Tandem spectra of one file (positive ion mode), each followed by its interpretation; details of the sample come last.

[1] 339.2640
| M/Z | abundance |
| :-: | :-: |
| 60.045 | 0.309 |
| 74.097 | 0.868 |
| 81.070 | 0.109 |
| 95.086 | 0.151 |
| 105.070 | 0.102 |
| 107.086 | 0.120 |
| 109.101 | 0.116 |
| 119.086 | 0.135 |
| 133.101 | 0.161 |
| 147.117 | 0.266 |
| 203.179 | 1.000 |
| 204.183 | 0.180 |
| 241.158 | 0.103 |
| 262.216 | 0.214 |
Tentative composition C19H35N2O3+. (p = 0.58). Elutes at 3.5 min.
Assigned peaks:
  m/z 60.045 C2H6NO+
  m/z 74.097 C4H12N+
  m/z 81.070 C6H9+
  m/z 95.086 C7H11+
  m/z 105.070 C8H9+
  m/z 107.086 C8H11+
  m/z 109.101 C8H13+
  m/z 119.086 C9H11+
  m/z 203.179 C15H23+ (C4H12N2O3 lost)
  m/z 262.216 C17H28NO+ (C2H7NO2 lost)

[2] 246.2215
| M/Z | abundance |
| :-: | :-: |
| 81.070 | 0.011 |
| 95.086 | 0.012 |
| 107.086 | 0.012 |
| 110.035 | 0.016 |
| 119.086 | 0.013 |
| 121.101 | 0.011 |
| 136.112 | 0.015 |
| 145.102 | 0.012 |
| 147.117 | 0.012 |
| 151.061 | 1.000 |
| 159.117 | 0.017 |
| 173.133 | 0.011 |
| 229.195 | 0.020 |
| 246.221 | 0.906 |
Tentative composition C17H28N+. Much of the strong signal is not assigned to this ion. Elutes at 3.3 min.

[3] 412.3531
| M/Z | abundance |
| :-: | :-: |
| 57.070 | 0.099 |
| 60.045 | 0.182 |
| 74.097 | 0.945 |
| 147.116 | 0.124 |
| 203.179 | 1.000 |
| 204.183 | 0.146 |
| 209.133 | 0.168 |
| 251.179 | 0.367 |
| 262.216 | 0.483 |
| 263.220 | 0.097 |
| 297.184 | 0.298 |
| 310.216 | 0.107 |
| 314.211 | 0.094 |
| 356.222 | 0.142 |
Fragments with one fitting formula: 74.097 C4H12N+. Elutes at 3.5 min.

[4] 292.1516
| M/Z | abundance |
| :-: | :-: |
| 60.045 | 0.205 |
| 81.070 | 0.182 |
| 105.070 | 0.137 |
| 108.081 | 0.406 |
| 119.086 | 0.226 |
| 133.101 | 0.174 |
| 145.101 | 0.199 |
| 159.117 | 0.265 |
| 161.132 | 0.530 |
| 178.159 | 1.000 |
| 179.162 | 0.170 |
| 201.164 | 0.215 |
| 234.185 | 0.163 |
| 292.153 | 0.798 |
Fragments with one fitting formula: 119.086 C9H11+, 108.081 C7H10N+, 105.070 C8H9+. Elutes at 3.5 min.

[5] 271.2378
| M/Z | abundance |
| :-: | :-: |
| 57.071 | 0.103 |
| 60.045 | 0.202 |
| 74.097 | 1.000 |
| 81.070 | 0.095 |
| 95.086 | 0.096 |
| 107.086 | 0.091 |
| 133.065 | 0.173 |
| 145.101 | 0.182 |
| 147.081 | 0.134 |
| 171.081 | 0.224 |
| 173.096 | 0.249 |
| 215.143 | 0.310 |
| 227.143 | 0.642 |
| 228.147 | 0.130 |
Fragments with one fitting formula: 95.086 C7H11+. Elutes at 3.5 min.

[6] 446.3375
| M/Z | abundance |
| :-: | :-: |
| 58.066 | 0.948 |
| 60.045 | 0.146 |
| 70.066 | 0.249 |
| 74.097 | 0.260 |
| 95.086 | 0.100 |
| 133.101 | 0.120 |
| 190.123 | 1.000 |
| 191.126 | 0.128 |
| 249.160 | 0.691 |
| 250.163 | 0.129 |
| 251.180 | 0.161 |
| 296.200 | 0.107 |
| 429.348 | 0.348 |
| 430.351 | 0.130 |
Fragments with one fitting formula: 95.086 C7H11+, 74.097 C4H12N+. Elutes at 3.6 min.

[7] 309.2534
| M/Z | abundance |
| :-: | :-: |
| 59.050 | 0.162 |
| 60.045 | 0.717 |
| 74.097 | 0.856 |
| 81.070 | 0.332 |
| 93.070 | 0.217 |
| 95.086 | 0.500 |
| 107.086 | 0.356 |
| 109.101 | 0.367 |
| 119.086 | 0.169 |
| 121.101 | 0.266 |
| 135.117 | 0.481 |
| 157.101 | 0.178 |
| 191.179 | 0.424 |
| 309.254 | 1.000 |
Fragments with one fitting formula: 119.086 C9H11+, 109.101 C8H13+, 107.086 C8H11+, 95.086 C7H11+, 93.070 C7H9+, 81.070 C6H9+. Elutes at 3.5 min.

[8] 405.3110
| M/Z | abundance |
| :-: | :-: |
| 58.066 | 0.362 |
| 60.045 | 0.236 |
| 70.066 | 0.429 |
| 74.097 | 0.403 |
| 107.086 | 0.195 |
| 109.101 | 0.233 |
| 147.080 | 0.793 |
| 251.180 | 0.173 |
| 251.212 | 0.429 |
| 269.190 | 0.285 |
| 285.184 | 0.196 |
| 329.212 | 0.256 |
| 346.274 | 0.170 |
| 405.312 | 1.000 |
Tentative composition C24H41N2O3+. (p = 0.60). Elutes at 3.4 min.
Assigned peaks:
  m/z 58.066 C3H8N+
  m/z 60.045 C2H6NO+
  m/z 70.066 C4H8N+
  m/z 74.097 C4H12N+
  m/z 107.086 C8H11+
  m/z 109.101 C8H13+
  m/z 147.080 C10H11O+
  m/z 251.212 C15H27N2O+ (C9H14O2 lost)
  m/z 346.274 C22H36NO2+ (C2H5NO lost)
  m/z 405.312 precursor

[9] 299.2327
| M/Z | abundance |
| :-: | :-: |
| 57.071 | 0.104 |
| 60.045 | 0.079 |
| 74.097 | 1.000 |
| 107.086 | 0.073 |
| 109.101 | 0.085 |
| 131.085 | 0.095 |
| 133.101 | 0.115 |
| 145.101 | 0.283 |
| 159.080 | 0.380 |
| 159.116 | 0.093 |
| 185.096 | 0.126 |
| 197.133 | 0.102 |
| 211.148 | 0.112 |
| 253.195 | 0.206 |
Tentative composition C16H31N2O3+. This ion alone may not settle the call. (p = 0.59). Elutes at 3.6 min.
Assigned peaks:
  m/z 57.071 C4H9+
  m/z 60.045 C2H6NO+
  m/z 74.097 C4H12N+
  m/z 107.086 C8H11+ (C8H20N2O3 lost)
  m/z 109.101 C8H13+ (C8H18N2O3 lost)
  m/z 159.080 C11H11O+ (C5H20N2O2 lost)

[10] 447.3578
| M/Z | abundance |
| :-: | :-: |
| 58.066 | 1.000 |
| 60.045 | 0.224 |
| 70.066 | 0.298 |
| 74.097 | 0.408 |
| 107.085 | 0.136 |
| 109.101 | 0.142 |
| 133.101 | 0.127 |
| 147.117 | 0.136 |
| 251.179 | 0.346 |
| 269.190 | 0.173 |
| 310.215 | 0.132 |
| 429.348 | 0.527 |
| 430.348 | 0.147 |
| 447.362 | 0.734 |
Mass differences fit H2O to 429.348. Fragments with one fitting formula: 109.101 C8H13+, 107.085 C8H11+, 70.066 C4H8N+. Elutes at 3.6 min.

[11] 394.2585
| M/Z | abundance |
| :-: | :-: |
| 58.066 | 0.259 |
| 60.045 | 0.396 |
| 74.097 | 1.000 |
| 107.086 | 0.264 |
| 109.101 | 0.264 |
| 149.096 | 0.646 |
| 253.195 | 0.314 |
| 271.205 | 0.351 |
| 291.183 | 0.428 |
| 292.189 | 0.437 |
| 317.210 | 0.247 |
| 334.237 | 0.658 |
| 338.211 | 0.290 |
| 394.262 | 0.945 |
Fragments with one fitting formula: 149.096 C10H13O+, 109.101 C8H13+, 107.086 C8H11+. Elutes at 3.4 min.

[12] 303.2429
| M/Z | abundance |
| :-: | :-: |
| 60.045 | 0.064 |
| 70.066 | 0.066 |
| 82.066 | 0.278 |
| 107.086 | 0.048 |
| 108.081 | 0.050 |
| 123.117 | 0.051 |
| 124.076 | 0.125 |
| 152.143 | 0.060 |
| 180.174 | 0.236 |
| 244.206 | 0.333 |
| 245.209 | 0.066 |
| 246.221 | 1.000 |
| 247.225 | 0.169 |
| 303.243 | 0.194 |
Tentative composition C19H31N2O+. This ion alone may not settle the call. (p = 0.89). Elutes at 3.6 min.
Assigned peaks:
  m/z 60.045 C2H6NO+
  m/z 70.066 C4H8N+
  m/z 82.066 C5H8N+
  m/z 107.086 C8H11+ (C11H20N2O lost)
  m/z 108.081 C7H10N+ (C12H21NO lost)
  m/z 124.076 C7H10NO+ (C12H21N lost)
  m/z 152.143 C10H18N+ (C9H13NO lost)
  m/z 180.174 C12H22N+ (C7H9NO lost)
  m/z 244.206 C17H26N+ (C2H5NO lost)
  m/z 246.221 C17H28N+ (C2H3NO lost)
  m/z 303.243 precursor

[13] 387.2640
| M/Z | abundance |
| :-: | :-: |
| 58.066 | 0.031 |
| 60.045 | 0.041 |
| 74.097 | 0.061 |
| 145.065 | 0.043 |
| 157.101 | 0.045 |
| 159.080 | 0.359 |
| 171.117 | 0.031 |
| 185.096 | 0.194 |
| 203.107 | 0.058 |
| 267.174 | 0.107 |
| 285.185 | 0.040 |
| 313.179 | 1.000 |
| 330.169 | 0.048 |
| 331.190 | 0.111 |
Ion C23H35N2O3+, likely [M+H]+ of C23H34N2O3; structure open. (p = 0.87). Elutes at 3.5 min.
Assigned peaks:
  m/z 60.045 C2H6NO+
  m/z 74.097 C4H12N+
  m/z 145.065 C10H9O+
  m/z 159.080 C11H11O+
  m/z 185.096 C13H13O+
  m/z 203.107 C13H15O2+ (C10H20N2O lost)
  m/z 267.174 C19H23O+ (C4H12N2O2 lost)
  m/z 285.185 C19H25O2+ (C4H10N2O lost)
  m/z 313.179 C20H25O3+ (C3H10N2 lost)

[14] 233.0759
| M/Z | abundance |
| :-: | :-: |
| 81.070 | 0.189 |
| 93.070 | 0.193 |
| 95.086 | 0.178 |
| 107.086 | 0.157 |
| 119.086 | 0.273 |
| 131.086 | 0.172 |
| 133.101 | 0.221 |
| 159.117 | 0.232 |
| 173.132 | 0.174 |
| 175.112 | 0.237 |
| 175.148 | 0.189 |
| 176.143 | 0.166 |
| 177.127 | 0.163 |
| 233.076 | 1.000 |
Fragments with one fitting formula: 119.086 C9H11+, 107.086 C8H11+, 93.070 C7H9+, 81.070 C6H9+. Elutes at 3.4 min.

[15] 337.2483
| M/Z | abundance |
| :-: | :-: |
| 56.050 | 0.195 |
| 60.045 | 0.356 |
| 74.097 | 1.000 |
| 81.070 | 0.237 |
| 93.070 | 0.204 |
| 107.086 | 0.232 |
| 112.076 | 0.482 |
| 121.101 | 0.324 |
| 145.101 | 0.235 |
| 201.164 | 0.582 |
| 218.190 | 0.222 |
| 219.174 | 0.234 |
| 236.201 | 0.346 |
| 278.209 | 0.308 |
Tentative composition C19H33N2O3+. This ion alone may not settle the call. (p = 0.67). Elutes at 3.2 min.
Assigned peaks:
  m/z 56.050 C3H6N+
  m/z 60.045 C2H6NO+
  m/z 74.097 C4H12N+
  m/z 81.070 C6H9+
  m/z 93.070 C7H9+
  m/z 107.086 C8H11+
  m/z 112.076 C6H10NO+
  m/z 201.164 C15H21+ (C4H12N2O3 lost)
  m/z 218.190 C15H24N+ (C4H9NO3 lost)
  m/z 219.174 C15H23O+ (C4H10N2O2 lost)
  m/z 236.201 C15H26NO+ (C4H7NO2 lost)

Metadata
Source given for the study: environmental samples
Mass spectrometer: Q Exactive HF
Study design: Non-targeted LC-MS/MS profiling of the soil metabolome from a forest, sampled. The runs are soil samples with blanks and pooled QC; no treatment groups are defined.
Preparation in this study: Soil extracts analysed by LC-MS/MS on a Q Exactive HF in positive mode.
Setting: forest
Method: positive mode LC-MS/MS, Q Exactive HF
Material: forest soil
Data set: Tuebingen Forest Soil Meta-Metabolome
